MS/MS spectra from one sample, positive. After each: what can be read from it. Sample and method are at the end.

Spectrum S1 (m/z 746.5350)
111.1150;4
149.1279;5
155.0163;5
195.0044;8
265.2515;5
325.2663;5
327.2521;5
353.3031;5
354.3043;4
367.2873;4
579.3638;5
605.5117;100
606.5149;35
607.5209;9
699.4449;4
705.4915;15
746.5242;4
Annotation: C40H77NO9P+; most likely C40H76NO9P as [M+H]+. No structure assigned. RT 728 s.
Assigned peaks: 746.5242 C40H77NO9P+ (precursor) | 605.5117 C38H69O5+ | 579.3638 C29H56O9P+ | 353.3031 C22H41O3+ | 327.2521 C19H35O4+ | 265.2515 C18H33O+ | 195.0044 C5H8O6P+

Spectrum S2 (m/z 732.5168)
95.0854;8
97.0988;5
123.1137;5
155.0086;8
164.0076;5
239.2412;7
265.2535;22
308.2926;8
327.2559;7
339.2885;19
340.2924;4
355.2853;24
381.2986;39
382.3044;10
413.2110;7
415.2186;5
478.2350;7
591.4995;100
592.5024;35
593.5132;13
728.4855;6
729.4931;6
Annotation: Likely the lipid PE 34:2;O (C39H74NO9P, [M+H]+). RT 731 s.
Assigned peaks: 593.5132 C37H69O5+ | 591.4995 C37H67O5+ | 381.2986 C23H41O4+ | 355.2853 C21H39O4+ | 339.2885 C21H39O3+ | 308.2926 C20H38NO+ | 265.2535 C18H33O+ | 95.0854 C7H11+

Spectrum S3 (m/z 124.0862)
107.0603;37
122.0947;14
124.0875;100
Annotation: C6H10N3+; most likely C6H9N3 as [M+H]+. No structure assigned. RT 735 s.
Chance of each structure for C6H9N3 [M+H]+: benzene-1,3,5-triamine, Nc1cc(N)cc(N)c1: 0.22 | benzene-1,2,4-triamine, Nc1ccc(N)c(N)c1: 0.05 | 2-amino-4,6-dimethylpyrimidine, Cc1cc(C)nc(N)n1: 0.05 | not listed: 0.68
Assigned peaks: 124.0875 C6H10N3+ (precursor) | 107.0603 C6H7N2+ loss of NH3

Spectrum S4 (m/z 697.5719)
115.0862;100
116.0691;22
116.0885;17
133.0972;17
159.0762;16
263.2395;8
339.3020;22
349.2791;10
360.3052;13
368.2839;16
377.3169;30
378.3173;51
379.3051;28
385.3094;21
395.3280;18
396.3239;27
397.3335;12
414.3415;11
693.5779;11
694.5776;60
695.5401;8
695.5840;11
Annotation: By mass alone: 116.0691 C5H10NO2+, 115.0862 C5H11N2O+. RT 737 s.

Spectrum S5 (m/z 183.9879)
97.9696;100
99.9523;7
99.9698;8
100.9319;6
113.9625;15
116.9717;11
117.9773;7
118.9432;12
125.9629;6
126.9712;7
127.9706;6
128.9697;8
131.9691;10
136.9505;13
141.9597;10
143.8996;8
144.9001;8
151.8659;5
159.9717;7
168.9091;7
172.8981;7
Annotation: Candidate ion formulas, none certain: C7H6NOS2+ (34% of fragment height). RT 776 s.

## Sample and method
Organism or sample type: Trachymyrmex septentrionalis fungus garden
MS platform: maXis
Extract: DCM:MeOH 2:1
Method: C18 UHPLC, maXis Q-TOF ESI
Material: fungus garden
Study: 20180213 NSF FGA metadata MassIVE
